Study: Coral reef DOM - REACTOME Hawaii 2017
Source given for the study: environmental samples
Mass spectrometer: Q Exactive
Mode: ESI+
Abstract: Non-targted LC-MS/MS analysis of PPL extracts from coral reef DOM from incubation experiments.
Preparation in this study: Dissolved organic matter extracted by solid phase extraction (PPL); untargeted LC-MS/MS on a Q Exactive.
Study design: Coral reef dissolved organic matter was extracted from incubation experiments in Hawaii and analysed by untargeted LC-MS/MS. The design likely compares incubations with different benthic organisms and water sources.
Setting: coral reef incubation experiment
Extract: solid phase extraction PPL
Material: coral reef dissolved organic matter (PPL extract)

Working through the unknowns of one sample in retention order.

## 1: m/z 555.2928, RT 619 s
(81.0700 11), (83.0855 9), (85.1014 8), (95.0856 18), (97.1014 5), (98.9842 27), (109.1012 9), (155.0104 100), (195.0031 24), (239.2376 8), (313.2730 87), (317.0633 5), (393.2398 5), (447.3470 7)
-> Fragments with one fitting formula: 109.1012 C8H13+, 97.1014 C7H13+, 95.0856 C7H11+, 85.1014 C6H13+, 83.0855 C6H11+, 81.0700 C6H9+. No formula scored well. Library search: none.

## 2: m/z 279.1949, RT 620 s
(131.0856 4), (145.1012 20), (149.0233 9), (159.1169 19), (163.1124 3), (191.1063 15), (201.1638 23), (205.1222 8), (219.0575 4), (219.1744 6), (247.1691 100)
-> Fragments with one fitting formula: 159.1169 C12H15+, 145.1012 C11H13+. No formula scored well. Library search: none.

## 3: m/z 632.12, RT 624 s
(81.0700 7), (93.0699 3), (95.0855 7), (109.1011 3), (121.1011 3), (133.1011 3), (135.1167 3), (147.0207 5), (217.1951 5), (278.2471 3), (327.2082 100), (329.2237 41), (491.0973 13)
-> Fragments with one fitting formula: 95.0855 C7H11+, 81.0700 C6H9+. No formula scored well. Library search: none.

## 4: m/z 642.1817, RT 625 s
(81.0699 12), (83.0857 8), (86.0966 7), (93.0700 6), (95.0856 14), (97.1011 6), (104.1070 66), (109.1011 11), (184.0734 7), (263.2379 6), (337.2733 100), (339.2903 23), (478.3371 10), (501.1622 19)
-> Fragments with one fitting formula: 109.1011 C8H13+, 104.1070 C5H14NO+, 97.1011 C7H13+, 95.0856 C7H11+, 93.0700 C7H9+, 86.0966 C5H12N+, 83.0857 C6H11+, 81.0699 C6H9+. Commonly read as 104.1070 (choline), though other structures fit. No formula scored well. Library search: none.

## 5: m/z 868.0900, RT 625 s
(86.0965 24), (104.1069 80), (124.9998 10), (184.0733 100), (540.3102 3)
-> Fragments with one fitting formula: 104.1069 C5H14NO+, 86.0965 C5H12N+. Commonly read as 104.1069 (choline), though other structures fit. No formula scored well. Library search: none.

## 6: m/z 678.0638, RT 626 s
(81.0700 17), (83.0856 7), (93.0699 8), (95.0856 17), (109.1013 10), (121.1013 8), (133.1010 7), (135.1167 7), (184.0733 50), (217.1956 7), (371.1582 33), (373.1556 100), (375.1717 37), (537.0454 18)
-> Fragments with one fitting formula: 135.1167 C10H15+, 133.1010 C10H13+, 121.1013 C9H13+, 109.1013 C8H13+, 95.0856 C7H11+, 93.0699 C7H9+, 83.0856 C6H11+, 81.0700 C6H9+. No formula scored well. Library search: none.

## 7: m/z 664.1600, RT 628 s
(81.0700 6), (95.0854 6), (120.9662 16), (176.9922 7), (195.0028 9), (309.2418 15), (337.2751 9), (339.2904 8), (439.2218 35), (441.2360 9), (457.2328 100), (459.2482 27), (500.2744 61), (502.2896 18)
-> Fragments with one fitting formula: 95.0854 C7H11+, 81.0700 C6H9+. No formula scored well. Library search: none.

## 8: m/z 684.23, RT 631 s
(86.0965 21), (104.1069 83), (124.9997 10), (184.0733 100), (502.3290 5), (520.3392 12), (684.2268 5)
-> Fragments with one fitting formula: 104.1069 C5H14NO+, 86.0965 C5H12N+. Commonly read as 104.1069 (choline), though other structures fit. No formula scored well. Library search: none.
